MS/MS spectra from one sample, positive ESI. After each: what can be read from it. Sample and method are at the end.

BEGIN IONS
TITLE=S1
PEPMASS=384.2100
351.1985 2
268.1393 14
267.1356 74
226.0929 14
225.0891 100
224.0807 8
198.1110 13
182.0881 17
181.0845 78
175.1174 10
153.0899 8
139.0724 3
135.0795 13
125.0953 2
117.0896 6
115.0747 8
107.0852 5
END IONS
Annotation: Tentative formulas, best first: C18H30N3O6+ (score 0.52, explains 75%). The first would be C18H29N3O6 as [M+H]+. Assuming C18H30N3O6+: main product ions: 225.0891 C15H13O2+, 198.1110 C10H16NO3+, 181.0845 C10H13O3+, 153.0899 C9H13O2+, 135.0795 C9H11O+, 117.0896 C6H13O2+, 115.0747 C6H11O2+, 107.0852 C8H11+. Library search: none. Observed at 12.0 min.

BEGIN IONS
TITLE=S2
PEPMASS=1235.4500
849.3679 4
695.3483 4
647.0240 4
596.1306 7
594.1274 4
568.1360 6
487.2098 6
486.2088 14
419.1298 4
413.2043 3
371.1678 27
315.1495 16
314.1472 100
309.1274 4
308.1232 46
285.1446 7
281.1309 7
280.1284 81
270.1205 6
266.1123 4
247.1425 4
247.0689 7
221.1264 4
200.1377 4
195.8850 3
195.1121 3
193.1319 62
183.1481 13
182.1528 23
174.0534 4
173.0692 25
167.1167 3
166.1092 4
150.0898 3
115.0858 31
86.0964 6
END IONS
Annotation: Fragments with one fitting formula: 115.0858 C5H11N2O+, 86.0964 C5H12N+. No formula scored well. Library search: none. Observed at 12.4 min.

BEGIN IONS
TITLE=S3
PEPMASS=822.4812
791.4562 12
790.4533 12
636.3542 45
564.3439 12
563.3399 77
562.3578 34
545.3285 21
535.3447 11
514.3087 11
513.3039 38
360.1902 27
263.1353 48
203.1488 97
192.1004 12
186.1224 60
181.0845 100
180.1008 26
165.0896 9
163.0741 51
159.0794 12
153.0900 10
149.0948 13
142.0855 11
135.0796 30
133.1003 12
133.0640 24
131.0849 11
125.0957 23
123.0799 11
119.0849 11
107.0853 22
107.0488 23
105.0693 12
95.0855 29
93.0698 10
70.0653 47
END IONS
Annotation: Fragments with one fitting formula: 142.0855 C7H12NO2+, 135.0796 C9H11O+, 133.1003 C10H13+, 131.0849 C10H11+, 125.0957 C8H13O+, 123.0799 C8H11O+, 119.0849 C9H11+, 107.0853 C8H11+, 107.0488 C7H7O+, 105.0693 C8H9+, 95.0855 C7H11+, 93.0698 C7H9+, 70.0653 C4H8N+. Commonly read as 70.0653 (proline immonium), though other structures fit. No formula scored well. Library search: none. Observed at 12.2 min.

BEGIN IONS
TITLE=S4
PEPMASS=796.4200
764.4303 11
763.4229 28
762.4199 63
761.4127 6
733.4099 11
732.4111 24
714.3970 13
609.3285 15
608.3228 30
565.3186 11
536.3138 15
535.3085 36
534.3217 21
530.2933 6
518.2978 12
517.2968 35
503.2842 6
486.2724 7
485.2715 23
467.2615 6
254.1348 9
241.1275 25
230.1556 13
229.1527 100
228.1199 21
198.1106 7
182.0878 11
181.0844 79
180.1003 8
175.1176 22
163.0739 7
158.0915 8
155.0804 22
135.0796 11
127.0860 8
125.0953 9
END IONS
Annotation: Fragments with one fitting formula: 158.0915 C6H12N3O2+, 155.0804 C7H11N2O2+, 135.0796 C9H11O+, 127.0860 C6H11N2O+, 125.0953 C8H13O+. No formula scored well. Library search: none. Observed at 12.0 min.

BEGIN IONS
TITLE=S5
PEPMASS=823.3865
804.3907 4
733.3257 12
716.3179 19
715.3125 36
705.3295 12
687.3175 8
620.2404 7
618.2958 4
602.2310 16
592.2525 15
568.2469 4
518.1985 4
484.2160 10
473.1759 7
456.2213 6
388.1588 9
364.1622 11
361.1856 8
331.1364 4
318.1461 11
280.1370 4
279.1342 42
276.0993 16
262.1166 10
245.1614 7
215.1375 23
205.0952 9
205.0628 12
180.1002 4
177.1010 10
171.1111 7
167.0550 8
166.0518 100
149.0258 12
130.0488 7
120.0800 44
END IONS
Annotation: Fragments with one fitting formula: 130.0488 C5H8NO3+, 120.0800 C8H10N+. Commonly read as 120.0800 (phenylalanine immonium), though other structures fit. No formula scored well. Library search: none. Observed at 12.7 min.

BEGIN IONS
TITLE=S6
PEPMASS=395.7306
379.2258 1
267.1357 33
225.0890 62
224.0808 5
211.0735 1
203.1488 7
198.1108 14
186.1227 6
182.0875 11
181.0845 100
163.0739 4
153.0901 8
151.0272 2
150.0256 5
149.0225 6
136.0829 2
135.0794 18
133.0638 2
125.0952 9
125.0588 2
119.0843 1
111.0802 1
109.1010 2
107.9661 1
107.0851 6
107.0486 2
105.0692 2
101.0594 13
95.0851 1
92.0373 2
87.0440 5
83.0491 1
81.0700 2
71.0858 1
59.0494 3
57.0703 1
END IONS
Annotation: Fragments with one fitting formula: 125.0952 C8H13O+, 107.0851 C8H11+, 101.0594 C5H9O2+. No formula scored well. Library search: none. Observed at 12.2 min.

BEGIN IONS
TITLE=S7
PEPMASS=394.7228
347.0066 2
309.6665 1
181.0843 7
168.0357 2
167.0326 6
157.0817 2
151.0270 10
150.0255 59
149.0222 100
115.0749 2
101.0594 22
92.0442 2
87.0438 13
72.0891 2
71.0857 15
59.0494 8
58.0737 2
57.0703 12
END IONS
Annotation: Fragments with one fitting formula: 101.0594 C5H9O2+, 87.0438 C4H7O2+, 71.0857 C5H11+, 59.0494 C3H7O+. No formula scored well. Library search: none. Observed at 12.1 min.

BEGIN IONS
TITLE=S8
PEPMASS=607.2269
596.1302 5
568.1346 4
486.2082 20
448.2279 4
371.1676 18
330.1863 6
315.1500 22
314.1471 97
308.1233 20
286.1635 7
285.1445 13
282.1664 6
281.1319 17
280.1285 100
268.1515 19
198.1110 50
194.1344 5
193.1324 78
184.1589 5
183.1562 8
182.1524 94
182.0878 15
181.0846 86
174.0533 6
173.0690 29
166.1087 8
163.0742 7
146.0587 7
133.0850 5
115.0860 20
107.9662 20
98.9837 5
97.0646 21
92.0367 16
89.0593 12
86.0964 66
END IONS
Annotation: Fragments with one fitting formula: 115.0860 C5H11N2O+, 97.0646 C6H9O+, 89.0593 C4H9O2+, 86.0964 C5H12N+. Commonly read as 86.0964 (leucine or isoleucine immonium), though other structures fit. No formula scored well. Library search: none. Observed at 12.8 min.

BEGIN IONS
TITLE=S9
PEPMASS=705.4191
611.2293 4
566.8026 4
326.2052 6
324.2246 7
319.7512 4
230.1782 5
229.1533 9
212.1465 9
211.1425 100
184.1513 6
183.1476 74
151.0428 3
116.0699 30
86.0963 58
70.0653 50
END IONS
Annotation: Fragments with one fitting formula: 116.0699 C5H10NO2+, 86.0963 C5H12N+, 70.0653 C4H8N+. Commonly read as 86.0963 (leucine or isoleucine immonium), 70.0653 (proline immonium), though other structures fit. No formula scored well. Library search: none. Observed at 12.3 min.

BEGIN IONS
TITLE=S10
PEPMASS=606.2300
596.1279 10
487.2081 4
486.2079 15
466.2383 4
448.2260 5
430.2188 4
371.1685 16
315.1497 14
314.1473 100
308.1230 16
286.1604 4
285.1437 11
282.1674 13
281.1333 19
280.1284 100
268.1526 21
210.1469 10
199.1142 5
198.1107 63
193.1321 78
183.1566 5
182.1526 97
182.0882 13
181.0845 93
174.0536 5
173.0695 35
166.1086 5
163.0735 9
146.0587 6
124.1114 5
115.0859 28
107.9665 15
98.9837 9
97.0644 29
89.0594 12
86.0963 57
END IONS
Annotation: Fragments with one fitting formula: 115.0859 C5H11N2O+, 97.0644 C6H9O+, 89.0594 C4H9O2+, 86.0963 C5H12N+. Commonly read as 86.0963 (leucine or isoleucine immonium), though other structures fit. No formula scored well. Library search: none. Observed at 12.8 min.

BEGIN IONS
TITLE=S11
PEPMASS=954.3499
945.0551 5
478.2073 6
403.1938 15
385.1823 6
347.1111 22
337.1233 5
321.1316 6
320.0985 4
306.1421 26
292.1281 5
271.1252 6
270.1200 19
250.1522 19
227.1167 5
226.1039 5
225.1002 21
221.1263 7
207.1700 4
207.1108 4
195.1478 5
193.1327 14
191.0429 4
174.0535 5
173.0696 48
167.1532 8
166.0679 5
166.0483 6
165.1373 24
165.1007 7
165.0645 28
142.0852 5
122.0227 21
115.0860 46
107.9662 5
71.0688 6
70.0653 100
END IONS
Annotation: Fragments with one fitting formula: 167.1532 C10H19N2+, 165.1373 C10H17N2+, 142.0852 C7H12NO2+, 115.0860 C5H11N2O+, 70.0653 C4H8N+. Commonly read as 70.0653 (proline immonium), though other structures fit. No formula scored well. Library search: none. Observed at 12.6 min.

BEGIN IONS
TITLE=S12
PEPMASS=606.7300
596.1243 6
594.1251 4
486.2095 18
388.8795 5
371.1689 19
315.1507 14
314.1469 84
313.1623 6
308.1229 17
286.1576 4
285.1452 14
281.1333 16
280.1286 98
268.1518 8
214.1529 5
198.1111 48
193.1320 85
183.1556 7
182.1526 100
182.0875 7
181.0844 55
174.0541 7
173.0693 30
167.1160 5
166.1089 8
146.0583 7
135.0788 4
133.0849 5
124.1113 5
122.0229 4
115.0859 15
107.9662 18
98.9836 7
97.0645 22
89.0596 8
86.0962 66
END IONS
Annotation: Fragments with one fitting formula: 133.0849 C6H13O3+, 124.1113 C8H14N+, 115.0859 C5H11N2O+, 97.0645 C6H9O+, 89.0596 C4H9O2+, 86.0962 C5H12N+. Commonly read as 86.0962 (leucine or isoleucine immonium), though other structures fit. No formula scored well. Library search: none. Observed at 12.8 min.

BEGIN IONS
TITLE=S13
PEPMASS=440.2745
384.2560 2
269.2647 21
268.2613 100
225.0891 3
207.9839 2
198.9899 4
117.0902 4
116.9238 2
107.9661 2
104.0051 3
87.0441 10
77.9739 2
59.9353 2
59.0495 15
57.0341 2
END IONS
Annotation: Tentative composition C20H43NO7P+. Likely class: Glycerophospholipids. Estimated probability 0.74. Observed at 12.4 min.
Peaks:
- m/z 59.0495 C3H7O+
- m/z 87.0441 C4H7O2+
- m/z 117.0902 C6H13O2+
- m/z 268.2613 C17H34NO+ (C3H9O6P lost)

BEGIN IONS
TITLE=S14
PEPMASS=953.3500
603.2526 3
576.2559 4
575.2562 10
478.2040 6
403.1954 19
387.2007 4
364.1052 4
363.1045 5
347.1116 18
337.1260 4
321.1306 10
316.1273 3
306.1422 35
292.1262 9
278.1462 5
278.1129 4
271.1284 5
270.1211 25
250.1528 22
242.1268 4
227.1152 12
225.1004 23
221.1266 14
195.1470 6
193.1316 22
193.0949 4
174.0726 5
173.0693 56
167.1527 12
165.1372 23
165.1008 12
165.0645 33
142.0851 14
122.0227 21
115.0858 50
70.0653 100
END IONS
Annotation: Fragments with one fitting formula: 165.1372 C10H17N2+, 115.0858 C5H11N2O+, 70.0653 C4H8N+. Commonly read as 70.0653 (proline immonium), though other structures fit. No formula scored well. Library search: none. Observed at 12.6 min.

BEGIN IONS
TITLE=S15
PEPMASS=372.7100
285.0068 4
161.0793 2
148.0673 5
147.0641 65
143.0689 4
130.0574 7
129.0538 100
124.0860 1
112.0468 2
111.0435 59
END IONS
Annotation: Fragments with one fitting formula: 129.0538 C6H9O3+, 111.0435 C6H7O2+. No formula scored well. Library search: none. Observed at 12.1 min.

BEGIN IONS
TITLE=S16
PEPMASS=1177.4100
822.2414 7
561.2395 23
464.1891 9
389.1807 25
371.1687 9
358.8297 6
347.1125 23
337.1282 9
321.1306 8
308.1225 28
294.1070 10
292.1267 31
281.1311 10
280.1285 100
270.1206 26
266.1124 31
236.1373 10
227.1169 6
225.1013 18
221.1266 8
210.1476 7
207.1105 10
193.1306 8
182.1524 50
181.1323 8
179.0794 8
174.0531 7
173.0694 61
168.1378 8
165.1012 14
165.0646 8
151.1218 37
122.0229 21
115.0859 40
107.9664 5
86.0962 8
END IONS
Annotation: Fragments with one fitting formula: 168.1378 C10H18NO+, 165.1012 C9H13N2O+, 151.1218 C9H15N2+, 115.0859 C5H11N2O+, 86.0962 C5H12N+. No formula scored well. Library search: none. Observed at 12.6 min.

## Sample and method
Source: Theonella swinhoei
Instrument: Q Exactive
Strain: yellow chemotype
Material: whole sponge extract
Data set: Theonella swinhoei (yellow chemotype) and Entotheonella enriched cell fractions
